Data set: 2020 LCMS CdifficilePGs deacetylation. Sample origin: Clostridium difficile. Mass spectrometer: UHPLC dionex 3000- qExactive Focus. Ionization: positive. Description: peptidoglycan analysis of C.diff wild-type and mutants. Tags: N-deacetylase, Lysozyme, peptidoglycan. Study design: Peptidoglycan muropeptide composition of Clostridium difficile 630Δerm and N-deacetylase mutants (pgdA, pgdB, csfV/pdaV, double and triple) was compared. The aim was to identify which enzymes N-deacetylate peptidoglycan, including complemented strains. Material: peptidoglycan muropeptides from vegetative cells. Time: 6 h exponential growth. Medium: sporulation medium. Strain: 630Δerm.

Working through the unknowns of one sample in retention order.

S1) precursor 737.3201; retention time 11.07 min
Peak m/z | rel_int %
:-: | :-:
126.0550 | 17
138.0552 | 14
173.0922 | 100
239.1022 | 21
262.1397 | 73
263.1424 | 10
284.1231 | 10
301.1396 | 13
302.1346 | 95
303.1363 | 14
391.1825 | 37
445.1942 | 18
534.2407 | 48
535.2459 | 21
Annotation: Ranked ion formulas (unconfirmed): C37H49N6O6S2+, score 0.59. If right, neutral C37H48N6O6S2, [M+H]+. Assuming C37H49N6O6S2+: fragments: 302.1346 C12H20N3O6+, 262.1397 C10H20N3O5+, 239.1022 C11H15N2O4+, 173.0922 C7H13N2O3+, 138.0552 C7H8NO2+, 126.0550 C6H8NO2+.

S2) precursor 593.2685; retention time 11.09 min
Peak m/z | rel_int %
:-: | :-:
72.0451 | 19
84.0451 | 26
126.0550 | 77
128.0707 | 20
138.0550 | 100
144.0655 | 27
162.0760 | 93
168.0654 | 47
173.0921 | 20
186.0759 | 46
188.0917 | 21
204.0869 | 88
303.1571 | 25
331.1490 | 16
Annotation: By mass alone: 173.0921 C7H13N2O3+, 144.0655 C6H10NO3+, 138.0550 C7H8NO2+, 128.0707 C6H10NO2+, 126.0550 C6H8NO2+, 84.0451 C4H6NO+, 72.0451 C3H6NO+.

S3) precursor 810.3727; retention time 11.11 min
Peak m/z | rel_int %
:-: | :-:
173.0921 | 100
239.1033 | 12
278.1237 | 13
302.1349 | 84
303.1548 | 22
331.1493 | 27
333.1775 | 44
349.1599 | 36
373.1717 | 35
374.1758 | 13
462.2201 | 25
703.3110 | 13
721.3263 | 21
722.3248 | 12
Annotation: By mass alone: 173.0921 C7H13N2O3+.

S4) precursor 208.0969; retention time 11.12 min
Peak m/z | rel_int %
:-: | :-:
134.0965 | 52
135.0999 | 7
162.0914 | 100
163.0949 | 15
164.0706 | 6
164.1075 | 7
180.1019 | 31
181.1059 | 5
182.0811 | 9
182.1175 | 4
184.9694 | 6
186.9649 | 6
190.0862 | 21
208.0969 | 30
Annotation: Ion C11H14NO3+, likely [M+H]+ of C11H13NO3; structure open.
Peak assignments: 208.0969: C11H14NO3+ precursor; 190.0862: C11H12NO2+ loss of H2O; 182.0811: C9H12NO3+ loss of C2H2; 180.1019: C10H14NO2+ loss of CO; 164.1075: C10H14NO+ loss of CO2; 164.0706: C9H10NO2+ loss of C2H4O; 162.0914: C10H12NO+ loss of CH2O2; 134.0965: C9H12N+ loss of C2H2O3

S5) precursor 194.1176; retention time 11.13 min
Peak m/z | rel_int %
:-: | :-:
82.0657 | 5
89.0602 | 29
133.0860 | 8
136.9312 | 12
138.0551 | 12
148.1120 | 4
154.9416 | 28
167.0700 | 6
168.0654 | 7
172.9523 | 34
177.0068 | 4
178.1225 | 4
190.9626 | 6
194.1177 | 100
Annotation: Ion C11H16NO2+, likely [M+H]+ of C11H15NO2; structure open.

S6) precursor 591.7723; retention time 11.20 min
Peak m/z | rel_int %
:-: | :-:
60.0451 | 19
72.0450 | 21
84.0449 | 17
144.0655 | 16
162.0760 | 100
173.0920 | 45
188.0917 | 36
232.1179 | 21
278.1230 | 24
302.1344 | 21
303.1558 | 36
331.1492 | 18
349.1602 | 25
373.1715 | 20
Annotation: By mass alone: 173.0920 C7H13N2O3+, 144.0655 C6H10NO3+, 84.0449 C4H6NO+, 72.0450 C3H6NO+, 60.0451 C2H6NO+.

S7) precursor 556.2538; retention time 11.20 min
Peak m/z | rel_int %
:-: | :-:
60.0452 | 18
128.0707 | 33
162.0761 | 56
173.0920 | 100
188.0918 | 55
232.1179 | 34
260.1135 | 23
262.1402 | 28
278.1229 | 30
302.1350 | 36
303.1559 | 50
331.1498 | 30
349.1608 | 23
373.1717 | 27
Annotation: By mass alone: 173.0920 C7H13N2O3+, 128.0707 C6H10NO2+.

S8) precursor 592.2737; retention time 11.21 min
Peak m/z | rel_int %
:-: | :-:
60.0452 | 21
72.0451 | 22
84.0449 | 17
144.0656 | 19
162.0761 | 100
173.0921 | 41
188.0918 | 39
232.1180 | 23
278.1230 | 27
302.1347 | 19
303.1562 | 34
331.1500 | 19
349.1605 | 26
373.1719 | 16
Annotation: Ranked ion formulas (unconfirmed): C29H42N3O8S+, score 0.18. By mass alone: 173.0921 C7H13N2O3+, 144.0656 C6H10NO3+, 84.0449 C4H6NO+, 72.0451 C3H6NO+, 60.0452 C2H6NO+.

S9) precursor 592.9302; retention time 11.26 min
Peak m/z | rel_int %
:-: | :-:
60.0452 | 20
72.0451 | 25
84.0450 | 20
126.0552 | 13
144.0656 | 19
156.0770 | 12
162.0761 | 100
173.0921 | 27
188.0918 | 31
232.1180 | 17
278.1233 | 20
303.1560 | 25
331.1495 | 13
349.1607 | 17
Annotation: By mass alone: 173.0921 C7H13N2O3+, 156.0770 C6H10N3O2+, 144.0656 C6H10NO3+, 126.0552 C6H8NO2+, 84.0450 C4H6NO+, 72.0451 C3H6NO+.

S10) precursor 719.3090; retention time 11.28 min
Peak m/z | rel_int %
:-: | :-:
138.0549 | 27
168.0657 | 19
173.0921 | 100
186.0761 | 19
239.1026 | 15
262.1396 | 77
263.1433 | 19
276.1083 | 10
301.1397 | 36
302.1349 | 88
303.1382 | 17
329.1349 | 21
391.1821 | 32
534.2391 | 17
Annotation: By mass alone: 173.0921 C7H13N2O3+, 168.0657 C8H10NO3+.

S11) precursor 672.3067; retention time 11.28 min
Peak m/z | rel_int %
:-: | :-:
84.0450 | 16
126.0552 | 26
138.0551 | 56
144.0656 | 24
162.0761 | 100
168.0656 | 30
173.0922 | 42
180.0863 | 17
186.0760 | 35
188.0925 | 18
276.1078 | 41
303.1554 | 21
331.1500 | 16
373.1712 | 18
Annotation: By mass alone: 173.0922 C7H13N2O3+, 168.0656 C8H10NO3+, 144.0656 C6H10NO3+, 138.0551 C7H8NO2+, 126.0552 C6H8NO2+, 84.0450 C4H6NO+.

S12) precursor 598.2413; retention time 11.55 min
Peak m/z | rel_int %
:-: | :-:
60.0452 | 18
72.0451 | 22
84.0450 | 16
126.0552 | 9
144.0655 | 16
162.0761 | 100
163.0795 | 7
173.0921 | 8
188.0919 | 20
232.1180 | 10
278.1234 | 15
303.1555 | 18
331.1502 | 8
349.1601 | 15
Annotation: By mass alone: 173.0921 C7H13N2O3+, 144.0655 C6H10NO3+, 126.0552 C6H8NO2+, 84.0450 C4H6NO+, 72.0451 C3H6NO+, 60.0452 C2H6NO+.

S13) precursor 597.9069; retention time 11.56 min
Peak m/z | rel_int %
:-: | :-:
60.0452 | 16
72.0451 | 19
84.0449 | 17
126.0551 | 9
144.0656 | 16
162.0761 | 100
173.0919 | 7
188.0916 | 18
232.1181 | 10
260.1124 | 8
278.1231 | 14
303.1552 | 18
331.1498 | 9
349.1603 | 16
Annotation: By mass alone: 173.0919 C7H13N2O3+, 144.0656 C6H10NO3+, 126.0551 C6H8NO2+, 84.0449 C4H6NO+, 72.0451 C3H6NO+, 60.0452 C2H6NO+.

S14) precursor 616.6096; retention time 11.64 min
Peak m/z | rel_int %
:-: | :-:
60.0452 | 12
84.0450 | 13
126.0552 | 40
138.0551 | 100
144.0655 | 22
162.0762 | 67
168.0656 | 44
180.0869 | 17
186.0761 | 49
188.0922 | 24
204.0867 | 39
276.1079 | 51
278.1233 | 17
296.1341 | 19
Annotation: By mass alone: 168.0656 C8H10NO3+, 144.0655 C6H10NO3+, 138.0551 C7H8NO2+, 126.0552 C6H8NO2+, 84.0450 C4H6NO+.

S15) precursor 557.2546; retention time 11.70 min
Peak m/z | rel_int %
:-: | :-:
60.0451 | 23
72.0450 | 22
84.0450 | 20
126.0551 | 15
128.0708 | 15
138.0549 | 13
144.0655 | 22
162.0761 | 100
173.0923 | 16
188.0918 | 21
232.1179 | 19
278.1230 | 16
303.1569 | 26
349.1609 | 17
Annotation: Ranked ion formulas (unconfirmed): C29H37N2O9+, score 0.12. By mass alone: 173.0923 C7H13N2O3+, 144.0655 C6H10NO3+, 138.0549 C7H8NO2+, 128.0708 C6H10NO2+, 126.0551 C6H8NO2+, 84.0450 C4H6NO+, 72.0450 C3H6NO+, 60.0451 C2H6NO+.
